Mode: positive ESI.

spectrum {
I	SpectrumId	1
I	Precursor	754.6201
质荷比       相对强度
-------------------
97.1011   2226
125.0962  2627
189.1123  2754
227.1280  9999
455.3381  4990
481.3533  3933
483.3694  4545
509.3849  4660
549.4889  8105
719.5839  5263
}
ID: Ion formula probably C44H84NO8+. RT = 8.4 min Energy setting: 35.
Annotated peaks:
  719.5839 C44H79O7+ (loss of H2O + NH3)
  549.4889 C35H65O4+
  509.3849 C30H53O6+
  483.3694 C28H51O6+
  481.3533 C28H49O6+
  455.3381 C26H47O6+
  227.1280 C12H19O4+
  189.1123 C9H17O4+
  125.0962 C8H13O+
  97.1011 C7H13+

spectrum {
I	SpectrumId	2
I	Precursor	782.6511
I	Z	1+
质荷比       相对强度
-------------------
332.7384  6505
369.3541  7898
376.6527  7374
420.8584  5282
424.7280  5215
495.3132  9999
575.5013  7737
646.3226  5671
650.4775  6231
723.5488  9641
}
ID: Ion formula probably C46H88NO8+. A better scan would help confirm this. Some main peaks are unassigned, so the spectrum may be mixed. RT = 8.4 min Energy setting: 35.

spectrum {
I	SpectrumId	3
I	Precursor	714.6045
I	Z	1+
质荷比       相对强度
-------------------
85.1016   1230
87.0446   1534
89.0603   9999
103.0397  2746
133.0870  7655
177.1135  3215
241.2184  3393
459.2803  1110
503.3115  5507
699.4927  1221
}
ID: Low-mass fragments fit 89.0603 C4H9O2+, 87.0446 C4H7O2+, 85.1016 C6H13+. Possible markers: 89.0603 (polyethylene glycol unit). Formula: undetermined. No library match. RT = 8.4 min Energy setting: 35.

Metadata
Sample origin: Homo sapiens
Acquired on: Obitrap ID-X Tribrid
Study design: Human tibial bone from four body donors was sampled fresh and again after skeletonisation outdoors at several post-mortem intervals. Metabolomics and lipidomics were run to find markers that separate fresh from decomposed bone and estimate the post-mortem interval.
Decomposition stage: Fresh
Method: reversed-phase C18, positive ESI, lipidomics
Clinical group: deceased body donor
Material: tibial bone
Time: 2-10 days (fresh, pre-placement)
Title: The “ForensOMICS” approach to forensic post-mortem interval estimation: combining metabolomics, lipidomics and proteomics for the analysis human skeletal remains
